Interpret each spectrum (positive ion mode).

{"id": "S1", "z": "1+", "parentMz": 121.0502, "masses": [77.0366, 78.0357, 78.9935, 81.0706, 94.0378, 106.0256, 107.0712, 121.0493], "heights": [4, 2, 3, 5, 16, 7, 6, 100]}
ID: Ion formula probably C5H5N4+. RT = 1466 s

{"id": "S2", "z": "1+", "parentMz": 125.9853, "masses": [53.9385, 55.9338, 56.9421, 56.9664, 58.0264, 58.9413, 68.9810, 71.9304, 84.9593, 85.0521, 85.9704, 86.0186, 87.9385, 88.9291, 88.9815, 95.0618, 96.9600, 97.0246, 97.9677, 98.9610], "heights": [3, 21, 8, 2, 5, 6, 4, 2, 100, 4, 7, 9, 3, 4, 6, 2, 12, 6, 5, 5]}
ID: Reads as inorganic or metal-containing ion. RT = 1518 s

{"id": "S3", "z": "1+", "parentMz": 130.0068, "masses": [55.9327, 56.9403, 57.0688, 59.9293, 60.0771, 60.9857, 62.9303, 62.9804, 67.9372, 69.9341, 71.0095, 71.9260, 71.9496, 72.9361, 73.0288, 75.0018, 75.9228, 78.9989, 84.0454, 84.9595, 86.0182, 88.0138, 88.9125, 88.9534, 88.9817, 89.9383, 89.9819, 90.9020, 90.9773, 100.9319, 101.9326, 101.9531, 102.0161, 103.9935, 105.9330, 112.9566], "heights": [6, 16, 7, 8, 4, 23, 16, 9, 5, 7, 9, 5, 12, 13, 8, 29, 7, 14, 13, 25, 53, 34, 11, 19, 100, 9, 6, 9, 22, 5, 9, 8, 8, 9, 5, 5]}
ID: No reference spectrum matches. Formula: undetermined. Mass differences fit CO2 to 86.0182. RT = 1542 s

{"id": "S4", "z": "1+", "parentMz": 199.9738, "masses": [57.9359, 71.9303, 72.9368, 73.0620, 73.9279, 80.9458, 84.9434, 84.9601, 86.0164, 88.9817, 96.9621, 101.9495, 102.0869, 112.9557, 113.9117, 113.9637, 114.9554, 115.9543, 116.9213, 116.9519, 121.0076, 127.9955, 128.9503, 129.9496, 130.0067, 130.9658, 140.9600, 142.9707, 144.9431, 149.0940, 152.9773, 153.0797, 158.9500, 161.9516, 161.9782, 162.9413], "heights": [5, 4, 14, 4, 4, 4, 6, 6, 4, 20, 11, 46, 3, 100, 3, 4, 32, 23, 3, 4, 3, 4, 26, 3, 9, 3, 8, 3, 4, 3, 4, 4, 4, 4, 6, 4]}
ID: Reads as inorganic or metal-containing ion. RT = 1602 s

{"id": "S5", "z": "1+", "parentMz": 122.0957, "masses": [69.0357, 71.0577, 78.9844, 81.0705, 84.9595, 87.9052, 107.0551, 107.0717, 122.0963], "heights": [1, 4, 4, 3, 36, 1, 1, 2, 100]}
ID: Ion formula probably C8H12N+. RT = 1618 s

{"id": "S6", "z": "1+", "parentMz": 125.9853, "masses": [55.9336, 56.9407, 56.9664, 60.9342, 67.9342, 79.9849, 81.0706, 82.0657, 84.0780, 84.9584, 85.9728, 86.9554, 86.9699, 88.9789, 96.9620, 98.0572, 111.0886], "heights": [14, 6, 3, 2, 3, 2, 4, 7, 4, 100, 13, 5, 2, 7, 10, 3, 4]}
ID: Reads as inorganic or metal-containing ion. RT = 1773 s

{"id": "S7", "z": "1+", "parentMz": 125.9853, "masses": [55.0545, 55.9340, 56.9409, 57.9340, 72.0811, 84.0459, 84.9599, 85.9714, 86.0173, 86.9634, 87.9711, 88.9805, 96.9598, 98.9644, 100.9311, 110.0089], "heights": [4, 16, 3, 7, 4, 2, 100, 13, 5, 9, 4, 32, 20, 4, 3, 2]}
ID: Reads as inorganic or metal-containing ion. RT = 1805 s

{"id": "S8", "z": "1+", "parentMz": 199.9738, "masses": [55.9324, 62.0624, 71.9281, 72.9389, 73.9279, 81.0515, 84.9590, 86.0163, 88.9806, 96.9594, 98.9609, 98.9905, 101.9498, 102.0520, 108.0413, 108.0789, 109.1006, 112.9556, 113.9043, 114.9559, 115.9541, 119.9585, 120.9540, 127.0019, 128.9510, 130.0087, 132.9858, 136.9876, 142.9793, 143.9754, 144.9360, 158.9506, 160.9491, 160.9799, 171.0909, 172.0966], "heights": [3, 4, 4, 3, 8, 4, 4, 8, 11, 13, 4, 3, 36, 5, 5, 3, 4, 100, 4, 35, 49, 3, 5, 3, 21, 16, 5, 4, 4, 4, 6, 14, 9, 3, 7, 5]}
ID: Reads as inorganic or metal-containing ion. RT = 1858 s

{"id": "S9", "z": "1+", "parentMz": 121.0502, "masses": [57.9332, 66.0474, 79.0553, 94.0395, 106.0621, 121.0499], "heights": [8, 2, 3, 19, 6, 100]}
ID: Tentatively Purine, c1ncc2nc[nH]c2n1 (C5H4N4, [M+H]+). RT = 1880 s

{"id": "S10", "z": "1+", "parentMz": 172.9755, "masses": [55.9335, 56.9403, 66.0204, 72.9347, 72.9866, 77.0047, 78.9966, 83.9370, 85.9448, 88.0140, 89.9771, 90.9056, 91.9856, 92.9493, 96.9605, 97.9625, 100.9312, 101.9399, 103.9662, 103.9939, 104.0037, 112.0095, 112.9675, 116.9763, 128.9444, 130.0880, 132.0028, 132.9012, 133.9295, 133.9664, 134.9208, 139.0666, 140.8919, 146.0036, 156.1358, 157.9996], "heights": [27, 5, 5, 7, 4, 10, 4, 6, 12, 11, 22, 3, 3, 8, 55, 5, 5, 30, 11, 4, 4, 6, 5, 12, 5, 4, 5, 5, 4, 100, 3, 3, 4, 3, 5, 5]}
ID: Reads as inorganic or metal-containing ion. RT = 1891 s

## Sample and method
Study organism: Homo sapiens
Instrument: 6545 Q-TOF LC/MS
Title: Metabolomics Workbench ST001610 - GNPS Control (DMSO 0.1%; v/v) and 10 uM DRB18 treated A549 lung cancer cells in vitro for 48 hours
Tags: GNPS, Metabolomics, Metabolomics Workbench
